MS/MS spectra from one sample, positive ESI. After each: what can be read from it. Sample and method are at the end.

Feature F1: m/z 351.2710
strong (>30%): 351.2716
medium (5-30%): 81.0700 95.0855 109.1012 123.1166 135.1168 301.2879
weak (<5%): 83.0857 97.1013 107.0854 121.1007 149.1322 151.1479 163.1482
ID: By mass alone: 163.1482 C12H19+, 151.1479 C11H19+, 149.1322 C11H17+, 135.1168 C10H15+, 123.1166 C9H15+, 121.1007 C9H13+, 109.1012 C8H13+, 107.0854 C8H11+, 97.1013 C7H13+, 95.0855 C7H11+, 83.0857 C6H11+, 81.0700 C6H9+. Tentative formulas, best first: C22H39OS+ 0.50. RT = 403 s

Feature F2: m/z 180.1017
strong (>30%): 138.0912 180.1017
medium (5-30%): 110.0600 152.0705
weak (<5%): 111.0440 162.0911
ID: Likely phenacetin, CCOc1ccc(NC(C)=O)cc1 (C10H13NO2, [M+H]+). Confidence 0.74. RT = 157 s.
Peak assignments: 110.0600: C6H8NO+ (C4H6O lost); 111.0440: C6H7O2+ (C4H7N lost); 138.0912: C8H12NO+ (C2H2O lost); 152.0705: C8H10NO2+ (C2H4 lost); 162.0911: C10H12NO+ (H2O lost); 180.1017: precursor
Structure candidates for C10H13NO2 [M+H]+, most likely first: phenacetin, CCOc1ccc(NC(C)=O)cc1, p=0.74; something else, p=0.26

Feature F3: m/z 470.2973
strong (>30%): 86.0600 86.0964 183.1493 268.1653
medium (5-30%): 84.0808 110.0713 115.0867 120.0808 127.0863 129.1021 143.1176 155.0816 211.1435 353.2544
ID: Ion C22H40N5O6+, likely [M+H]+ of C22H39N5O6; structure open. Class: Polypeptides. A better scan would help confirm this. Confidence 0.88. RT = 131 s.
Peak assignments: 84.0808: C5H10N+; 86.0600: C4H8NO+; 86.0964: C5H12N+; 110.0713: C5H8N3+; 115.0867: C5H11N2O+; 120.0808: C8H10N+; 127.0863: C6H11N2O+; 129.1021: C6H13N2O+; 143.1176: C7H15N2O+; 155.0816: C7H11N2O2+; 183.1493: C10H19N2O+; 211.1435: C11H19N2O2+; 268.1653: C13H22N3O3+; 353.2544: C18H33N4O3+
Structure candidates for C22H39N5O6 [M+H]+, most likely first: CC(C)CC(NC(=O)CNC(=O)C(CC(C)C)NC(=O)C1CCCN1)C(=O)NC(C)C(=O)O, p=0.25; something else, p=0.75

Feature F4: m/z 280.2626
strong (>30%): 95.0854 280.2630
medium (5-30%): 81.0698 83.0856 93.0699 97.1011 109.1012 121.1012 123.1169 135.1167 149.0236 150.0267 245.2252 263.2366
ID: Likely the lipid FA 18:2 amide (C18H33NO, [M+H]+). Confidence 0.75. RT = 362 s.
Peak assignments: 81.0698: C6H9+; 83.0856: C6H11+; 93.0699: C7H9+; 95.0854: C7H11+; 97.1011: C7H13+; 109.1012: C8H13+; 121.1012: C9H13+; 123.1169: C9H15+; 135.1167: C10H15+; 245.2252: C18H29+ (H2O + NH3 lost); 263.2366: C18H31O+ (NH3 lost); 280.2630: precursor

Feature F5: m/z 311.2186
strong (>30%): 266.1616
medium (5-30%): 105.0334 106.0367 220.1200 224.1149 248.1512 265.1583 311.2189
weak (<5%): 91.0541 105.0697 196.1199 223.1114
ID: The ion is C21H28NO+. The selected precursor is its M+1 isotope peak. RT = 208 s

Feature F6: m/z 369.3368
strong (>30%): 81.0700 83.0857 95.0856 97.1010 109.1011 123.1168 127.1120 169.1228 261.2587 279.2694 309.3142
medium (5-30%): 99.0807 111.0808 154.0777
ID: Ion formula probably C23H45O3+. Confidence 0.83. RT = 425 s.
Peak assignments: 81.0700: C6H9+; 83.0857: C6H11+; 95.0856: C7H11+; 97.1010: C7H13+; 99.0807: C6H11O+; 109.1011: C8H13+; 111.0808: C7H11O+; 123.1168: C9H15+; 127.1120: C8H15O+; 169.1228: C10H17O2+; 309.3142: C21H41O+ (C2H4O2 lost)

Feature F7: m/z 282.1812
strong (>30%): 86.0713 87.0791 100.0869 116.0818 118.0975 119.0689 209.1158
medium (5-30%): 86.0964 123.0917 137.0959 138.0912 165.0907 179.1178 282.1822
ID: [M+H]+ of C14H23N3O3; a weak lead is 3-(1H-imidazol-5-yl)-2-(octanoylamino)propanoic acid, CCCCCCCC(=O)NC(Cc1cnc[nH]1)C(=O)O or something close to it. A better scan would help confirm this. Confidence 0.60. RT = 153 s.
Peak assignments: 86.0713: C3H8N3+; 86.0964: C5H12N+; 100.0869: C4H10N3+; 116.0818: C4H10N3O+; 118.0975: C4H12N3O+; 123.0917: C7H11N2+; 137.0959: C9H13O+; 138.0912: C8H12NO+; 165.0907: C10H13O2+; 179.1178: C10H15N2O+; 209.1158: C10H15N3O2+•; 282.1822: precursor
Structure candidates for C14H23N3O3 [M+H]+, most likely first: 3-(1H-imidazol-5-yl)-2-(octanoylamino)propanoic acid, CCCCCCCC(=O)NC(Cc1cnc[nH]1)C(=O)O, p=0.11; something else, p=0.89

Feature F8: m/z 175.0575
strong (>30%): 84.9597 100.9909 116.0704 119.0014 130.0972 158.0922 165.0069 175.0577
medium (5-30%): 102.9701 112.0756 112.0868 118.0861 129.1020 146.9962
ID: Unassigned. RT = 21 s

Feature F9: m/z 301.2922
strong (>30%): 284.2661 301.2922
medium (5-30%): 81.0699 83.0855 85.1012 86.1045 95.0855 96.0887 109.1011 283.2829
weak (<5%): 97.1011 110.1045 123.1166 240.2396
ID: The ion is C18H38NO2+. The selected precursor is its M+1 isotope peak. RT = 354 s

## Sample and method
Organism: Homo sapiens
Acquired on: Q Exactive
Run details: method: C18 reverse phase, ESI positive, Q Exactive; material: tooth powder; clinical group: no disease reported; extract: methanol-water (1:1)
Dataset: phase2 1000 teeth
MassIVE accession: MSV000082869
